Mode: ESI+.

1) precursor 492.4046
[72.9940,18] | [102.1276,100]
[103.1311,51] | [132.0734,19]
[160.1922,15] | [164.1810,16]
Ion formula probably C30H54NO4+. This scan alone may not settle the call. Some main peaks are unassigned, so the spectrum may be mixed. tR 5.6 min. CE 21.

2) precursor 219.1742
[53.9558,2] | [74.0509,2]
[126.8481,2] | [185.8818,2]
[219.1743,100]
Ion formula C15H23O+; adduct and structure open. This scan alone may not settle the call. tR 5.6 min. CE 21.

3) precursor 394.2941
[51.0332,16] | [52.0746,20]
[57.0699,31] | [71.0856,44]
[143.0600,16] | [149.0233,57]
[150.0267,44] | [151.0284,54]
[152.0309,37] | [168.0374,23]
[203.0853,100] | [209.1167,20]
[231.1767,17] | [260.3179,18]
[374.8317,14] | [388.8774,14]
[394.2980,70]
Formula: undetermined. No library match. tR 5.6 min. CE 21.

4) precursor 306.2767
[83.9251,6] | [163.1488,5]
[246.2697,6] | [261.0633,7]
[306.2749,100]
Ion formula C18H37NNaO+; adduct and structure open. This ion alone may not settle the call. tR 5.6 min. CE 21.

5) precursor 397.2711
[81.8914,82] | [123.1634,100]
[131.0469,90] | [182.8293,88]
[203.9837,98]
Ion formula C21H42KO4+; adduct and structure open. This ion alone may not settle the call. Some main peaks are unassigned, so the spectrum may be mixed. tR 5.6 min. CE 21.

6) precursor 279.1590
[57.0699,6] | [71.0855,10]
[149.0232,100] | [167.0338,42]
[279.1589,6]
Tentatively MEHP, CCCCC(CC)COC(=O)c1ccccc1C(=O)O (C16H22O4, [M+H]+). Likely class: Benzene and substituted derivatives. tR 5.6 min. CE 21.
Ranked candidates for C16H22O4 [M+H]+: MEHP, CCCCC(CC)COC(=O)c1ccccc1C(=O)O: 0.67; Octyl hydrogen phthalate, CCCCCCCCOC(=O)c1ccccc1C(=O)O: 0.04; not listed: 0.29
Peaks: 57.0699 C4H9+; 71.0855 C5H11+; 149.0232 C8H5O3+; 167.0338 C8H7O4+; 279.1589 precursor

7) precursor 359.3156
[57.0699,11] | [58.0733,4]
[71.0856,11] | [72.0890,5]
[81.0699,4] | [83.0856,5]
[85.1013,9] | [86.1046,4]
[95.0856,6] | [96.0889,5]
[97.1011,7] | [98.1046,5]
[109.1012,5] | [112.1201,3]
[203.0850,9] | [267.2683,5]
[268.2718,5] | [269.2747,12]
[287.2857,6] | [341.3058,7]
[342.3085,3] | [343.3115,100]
Ion formula C21H43O4+; adduct and structure open. Some main peaks are unassigned, so the spectrum may be mixed. tR 5.7 min. CE 21.

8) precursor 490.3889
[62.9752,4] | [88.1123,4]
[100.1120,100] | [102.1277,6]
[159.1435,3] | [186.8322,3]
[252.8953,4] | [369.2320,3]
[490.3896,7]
Ion formula probably C30H52NO4+. Likely class: Steroids and steroid derivatives. tR 5.7 min. CE 21.
Peaks: 100.1120 C6H14N+; 102.1277 C6H16N+; 490.3896 precursor

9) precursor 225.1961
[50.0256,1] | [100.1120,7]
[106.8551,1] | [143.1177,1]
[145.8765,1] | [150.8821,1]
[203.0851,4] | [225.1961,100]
Tentatively Dicyclohexylurea, O=C(NC1CCCCC1)NC1CCCCC1 (C13H24N2O, [M+H]+). tR 5.7 min. CE 21.
Ranked candidates for C13H24N2O [M+H]+: Dicyclohexylurea, O=C(NC1CCCCC1)NC1CCCCC1: 0.66; not listed: 0.34
Peaks: 100.1120 C6H14N+; 143.1177 C7H15N2O+; 225.1961 precursor

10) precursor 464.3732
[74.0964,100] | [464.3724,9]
Ion formula probably C28H50NO4+. tR 5.7 min. CE 21.
Peaks: 74.0964 C4H12N+; 464.3724 precursor

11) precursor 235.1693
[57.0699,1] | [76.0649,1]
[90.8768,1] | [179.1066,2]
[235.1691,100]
C15H23O2+; most likely C15H22O2 as [M+H]+. No structure assigned. tR 5.7 min. CE 21.
Ranked candidates for C15H22O2 [M+H]+: 3,5-Di-tert-butylsalicylaldehyde, CC(C)(C)c1cc(C=O)c(O)c(C(C)(C)C)c1: 0.26; 3,5-Ditert-butyl-4-hydroxybenzaldehyde, CC(C)(C)c1cc(C=O)cc(C(C)(C)C)c1O: 0.13; not listed: 0.61
Peaks: 57.0699 C4H9+; 179.1066 C11H15O2+; 235.1691 precursor

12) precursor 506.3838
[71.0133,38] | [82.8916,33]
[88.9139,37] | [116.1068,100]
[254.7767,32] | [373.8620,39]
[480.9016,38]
Ion formula probably C30H52NO5+. Some main peaks are unassigned, so the spectrum may be mixed. tR 5.7 min. CE 21.

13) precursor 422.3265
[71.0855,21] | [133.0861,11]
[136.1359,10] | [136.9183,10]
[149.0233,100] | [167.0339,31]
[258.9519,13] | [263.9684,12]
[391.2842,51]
C25H44NO4+; most likely C25H40O4 as [M+NH4]+. No structure assigned. Likely class: Benzene and substituted derivatives. tR 5.7 min. CE 21.
Peaks: 71.0855 C5H11+; 149.0233 C8H5O3+; 167.0339 C8H7O4+; 391.2842 C24H39O4+

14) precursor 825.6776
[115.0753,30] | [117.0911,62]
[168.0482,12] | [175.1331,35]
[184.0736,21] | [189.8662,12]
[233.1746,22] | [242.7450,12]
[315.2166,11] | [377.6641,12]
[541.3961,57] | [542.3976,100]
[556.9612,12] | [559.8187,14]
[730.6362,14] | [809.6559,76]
Formula: undetermined. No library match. tR 5.7 min. CE 21.

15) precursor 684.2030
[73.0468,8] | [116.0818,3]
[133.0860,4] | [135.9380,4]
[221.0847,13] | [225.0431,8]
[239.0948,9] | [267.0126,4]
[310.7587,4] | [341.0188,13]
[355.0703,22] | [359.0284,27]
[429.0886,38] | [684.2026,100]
Likely siloxane background ion. tR 5.7 min. CE 21.

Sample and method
Sample origin: Homo sapiens; human cytomegalovirus
Mass spectrometer: Thermo Orbitrap Exploris 240
Strain: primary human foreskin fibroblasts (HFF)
Method: positive mode, reversed phase C18
Time: 72 hours post infection
Material: cultured primary fibroblast cells
Treatment: HCMV infection with vehicle (water)
This injection: dna synthesis inhibtor: H20 Time
Data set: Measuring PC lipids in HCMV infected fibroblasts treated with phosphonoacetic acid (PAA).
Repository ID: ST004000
